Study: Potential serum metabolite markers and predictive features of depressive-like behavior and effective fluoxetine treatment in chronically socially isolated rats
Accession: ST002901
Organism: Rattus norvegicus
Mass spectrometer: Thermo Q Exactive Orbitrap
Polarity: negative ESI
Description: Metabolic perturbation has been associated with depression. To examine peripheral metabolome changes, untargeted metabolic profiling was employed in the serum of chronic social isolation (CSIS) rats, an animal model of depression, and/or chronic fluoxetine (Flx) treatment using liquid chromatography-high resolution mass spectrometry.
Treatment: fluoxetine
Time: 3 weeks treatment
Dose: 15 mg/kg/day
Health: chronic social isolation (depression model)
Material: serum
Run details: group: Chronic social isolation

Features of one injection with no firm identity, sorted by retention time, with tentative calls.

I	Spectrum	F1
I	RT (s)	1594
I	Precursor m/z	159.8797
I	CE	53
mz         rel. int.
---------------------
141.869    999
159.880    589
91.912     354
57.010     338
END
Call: Reads as inorganic or metal-containing ion. A better scan would help confirm this. (p = 0.78)

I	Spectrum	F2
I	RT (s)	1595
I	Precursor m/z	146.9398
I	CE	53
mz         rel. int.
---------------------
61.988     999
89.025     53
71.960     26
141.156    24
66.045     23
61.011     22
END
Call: Reads as inorganic or metal-containing ion. A better scan would help confirm this. (p = 0.78) The spectrum may be mixed.

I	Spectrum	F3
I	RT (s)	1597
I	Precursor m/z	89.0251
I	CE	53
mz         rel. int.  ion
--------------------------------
89.025     999        precursor
71.014     31         C3H3O2- (H2O lost)
87.009     17
72.993     7          C2HO3- (CH4 lost)
END
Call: Ion C3H5O3-, likely [M-H]- of C3H6O3; structure open. (p = 0.84).
Candidates for C3H6O3 [M-H]-, with the chance of each: 0.17 Lactic acid, CC(O)C(=O)O | 0.08 1,1-dihydroxypropan-2-one, CC(=O)C(O)O | 0.06 Dihydroxyacetone, O=C(CO)CO | 0.05 prop-2-ene-1,1,2-triol, C=C(O)C(O)O | 0.04 3,3-dihydroxypropanal, O=CCC(O)O | 0.60 other

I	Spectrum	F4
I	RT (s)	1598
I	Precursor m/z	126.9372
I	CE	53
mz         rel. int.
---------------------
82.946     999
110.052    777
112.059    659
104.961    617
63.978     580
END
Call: Reads as inorganic or metal-containing ion. (p = 0.65)

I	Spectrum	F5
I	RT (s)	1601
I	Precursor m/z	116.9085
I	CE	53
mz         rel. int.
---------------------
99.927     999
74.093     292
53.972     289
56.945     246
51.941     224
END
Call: Reads as inorganic or metal-containing ion. (p = 0.65) The spectrum may be mixed.

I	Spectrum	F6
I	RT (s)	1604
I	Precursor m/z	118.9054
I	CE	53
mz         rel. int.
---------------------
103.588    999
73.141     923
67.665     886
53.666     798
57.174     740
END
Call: Reads as inorganic or metal-containing ion. A better scan would help confirm this. (p = 0.77)

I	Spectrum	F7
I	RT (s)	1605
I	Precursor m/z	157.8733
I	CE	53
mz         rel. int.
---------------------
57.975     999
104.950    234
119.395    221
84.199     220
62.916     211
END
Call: Reads as inorganic or metal-containing ion. A better scan would help confirm this. (p = 0.78)

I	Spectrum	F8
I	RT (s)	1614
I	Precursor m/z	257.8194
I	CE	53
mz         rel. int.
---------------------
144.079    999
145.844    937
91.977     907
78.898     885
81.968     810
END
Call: Reads as inorganic or metal-containing ion. (p = 0.65)

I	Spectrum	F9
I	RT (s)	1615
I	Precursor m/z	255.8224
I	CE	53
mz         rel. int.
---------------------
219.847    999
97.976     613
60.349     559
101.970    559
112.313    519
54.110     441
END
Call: Reads as inorganic or metal-containing ion. A better scan would help confirm this. (p = 0.78)

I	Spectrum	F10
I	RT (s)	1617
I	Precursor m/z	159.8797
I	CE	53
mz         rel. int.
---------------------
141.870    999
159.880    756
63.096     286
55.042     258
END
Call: Reads as inorganic or metal-containing ion. A better scan would help confirm this. (p = 0.78)

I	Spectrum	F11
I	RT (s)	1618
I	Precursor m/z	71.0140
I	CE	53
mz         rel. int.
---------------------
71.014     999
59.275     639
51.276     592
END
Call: Ion formula probably C3H3O2-. This ion alone may not settle the call. Some main peaks are unassigned, so the spectrum may be mixed.

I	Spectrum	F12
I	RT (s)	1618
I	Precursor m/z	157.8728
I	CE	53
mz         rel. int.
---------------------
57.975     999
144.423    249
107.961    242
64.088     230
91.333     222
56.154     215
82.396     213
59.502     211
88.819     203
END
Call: Reads as inorganic or metal-containing ion. A better scan would help confirm this. (p = 0.78)

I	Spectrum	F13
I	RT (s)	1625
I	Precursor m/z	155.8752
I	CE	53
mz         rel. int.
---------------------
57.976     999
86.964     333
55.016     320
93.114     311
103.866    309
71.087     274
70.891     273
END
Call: Reads as inorganic or metal-containing ion. (p = 0.65)

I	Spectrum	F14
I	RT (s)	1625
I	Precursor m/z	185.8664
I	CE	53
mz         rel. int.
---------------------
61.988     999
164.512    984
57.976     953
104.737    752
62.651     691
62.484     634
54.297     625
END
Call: Reads as inorganic or metal-containing ion. A better scan would help confirm this. (p = 0.78)

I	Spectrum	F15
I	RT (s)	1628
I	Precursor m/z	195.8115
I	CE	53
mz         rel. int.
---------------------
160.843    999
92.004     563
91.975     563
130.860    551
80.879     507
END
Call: Reads as inorganic or metal-containing ion. (p = 0.65)

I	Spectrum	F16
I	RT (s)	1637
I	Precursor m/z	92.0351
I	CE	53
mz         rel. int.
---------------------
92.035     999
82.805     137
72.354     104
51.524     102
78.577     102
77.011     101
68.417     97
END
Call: Ion formula probably C2H6NO3-. A better scan would help confirm this.

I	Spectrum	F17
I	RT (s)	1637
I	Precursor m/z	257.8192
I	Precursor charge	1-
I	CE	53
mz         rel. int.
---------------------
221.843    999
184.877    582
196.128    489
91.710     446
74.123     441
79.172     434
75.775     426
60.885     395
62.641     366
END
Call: Reads as inorganic or metal-containing ion. A better scan would help confirm this. (p = 0.78)

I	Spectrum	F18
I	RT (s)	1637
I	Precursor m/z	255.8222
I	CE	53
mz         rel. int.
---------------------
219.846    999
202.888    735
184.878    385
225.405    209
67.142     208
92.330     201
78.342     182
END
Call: Reads as inorganic or metal-containing ion. (p = 0.80)

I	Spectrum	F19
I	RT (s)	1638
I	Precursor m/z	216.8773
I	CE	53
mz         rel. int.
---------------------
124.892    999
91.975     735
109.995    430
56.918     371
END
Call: Reads as inorganic or metal-containing ion. (p = 0.65)

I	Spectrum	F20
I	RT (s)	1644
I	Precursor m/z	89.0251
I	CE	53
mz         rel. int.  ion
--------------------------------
89.025     999        precursor
71.014     32         C3H3O2- (H2O lost)
87.009     18
72.993     6          C2HO3- (CH4 lost)
END
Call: Ion C3H5O3-, likely [M-H]- of C3H6O3; structure open. (p = 0.84).
Candidates for C3H6O3 [M-H]-, with the chance of each: 0.17 Lactic acid, CC(O)C(=O)O | 0.08 1,1-dihydroxypropan-2-one, CC(=O)C(O)O | 0.06 Dihydroxyacetone, O=C(CO)CO | 0.05 prop-2-ene-1,1,2-triol, C=C(O)C(O)O | 0.04 3,3-dihydroxypropanal, O=CCC(O)O | 0.60 other

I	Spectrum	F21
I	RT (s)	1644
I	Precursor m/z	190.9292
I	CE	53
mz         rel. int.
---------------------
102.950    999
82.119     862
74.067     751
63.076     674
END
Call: Reads as inorganic or metal-containing ion. A better scan would help confirm this. (p = 0.78)

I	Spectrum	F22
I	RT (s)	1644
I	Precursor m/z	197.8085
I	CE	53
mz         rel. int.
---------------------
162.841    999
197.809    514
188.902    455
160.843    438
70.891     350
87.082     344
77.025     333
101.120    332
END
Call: Reads as inorganic or metal-containing ion. (p = 0.65)

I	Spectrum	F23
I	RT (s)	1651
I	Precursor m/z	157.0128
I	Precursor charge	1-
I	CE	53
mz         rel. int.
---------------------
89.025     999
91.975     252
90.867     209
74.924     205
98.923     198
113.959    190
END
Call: Reads as inorganic or metal-containing ion. (p = 0.65)

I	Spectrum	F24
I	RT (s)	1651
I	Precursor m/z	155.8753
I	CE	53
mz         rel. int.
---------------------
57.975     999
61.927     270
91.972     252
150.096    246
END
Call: Reads as inorganic or metal-containing ion. (p = 0.65)

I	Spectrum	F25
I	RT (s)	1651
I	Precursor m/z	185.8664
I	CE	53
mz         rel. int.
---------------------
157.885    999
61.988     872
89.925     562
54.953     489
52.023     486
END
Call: Reads as inorganic or metal-containing ion. (p = 0.65)

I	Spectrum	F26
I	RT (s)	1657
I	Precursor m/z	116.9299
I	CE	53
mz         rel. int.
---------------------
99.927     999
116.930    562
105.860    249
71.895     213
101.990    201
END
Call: Reads as inorganic or metal-containing ion. (p = 0.65) The spectrum may be mixed.

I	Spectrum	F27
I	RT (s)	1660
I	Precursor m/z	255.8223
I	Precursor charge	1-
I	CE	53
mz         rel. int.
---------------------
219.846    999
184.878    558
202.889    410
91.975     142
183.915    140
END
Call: Reads as inorganic or metal-containing ion. (p = 0.80)

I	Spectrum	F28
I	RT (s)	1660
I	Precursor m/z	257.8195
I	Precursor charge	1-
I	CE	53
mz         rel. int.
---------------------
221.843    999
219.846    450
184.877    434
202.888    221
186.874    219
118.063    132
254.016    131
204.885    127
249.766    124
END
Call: Reads as inorganic or metal-containing ion. (p = 0.80)

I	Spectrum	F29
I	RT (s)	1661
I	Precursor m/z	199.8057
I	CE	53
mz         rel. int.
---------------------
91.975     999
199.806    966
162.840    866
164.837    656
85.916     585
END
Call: Reads as inorganic or metal-containing ion. (p = 0.65)

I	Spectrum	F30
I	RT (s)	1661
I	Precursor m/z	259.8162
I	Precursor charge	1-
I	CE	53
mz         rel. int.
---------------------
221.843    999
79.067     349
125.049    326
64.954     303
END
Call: Reads as inorganic or metal-containing ion. A better scan would help confirm this. (p = 0.78)

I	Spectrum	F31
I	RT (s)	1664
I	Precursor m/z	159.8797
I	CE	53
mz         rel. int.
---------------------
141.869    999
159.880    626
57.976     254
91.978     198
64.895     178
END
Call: Reads as inorganic or metal-containing ion. (p = 0.65)

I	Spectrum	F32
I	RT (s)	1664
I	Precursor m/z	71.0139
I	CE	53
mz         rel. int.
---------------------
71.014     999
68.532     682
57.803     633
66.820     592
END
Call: Ion formula probably C3H3O2-. This ion alone may not settle the call. Some main peaks are unassigned, so the spectrum may be mixed.

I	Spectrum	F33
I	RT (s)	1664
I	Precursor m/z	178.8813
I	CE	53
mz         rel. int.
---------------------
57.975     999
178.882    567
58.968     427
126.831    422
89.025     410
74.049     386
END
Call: Reads as inorganic or metal-containing ion. (p = 0.65) The spectrum may be mixed.

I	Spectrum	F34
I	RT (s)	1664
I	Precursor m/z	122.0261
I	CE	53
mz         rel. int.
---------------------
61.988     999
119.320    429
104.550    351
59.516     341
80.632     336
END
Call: Reads as inorganic or metal-containing ion. A better scan would help confirm this. (p = 0.78) The spectrum may be mixed.
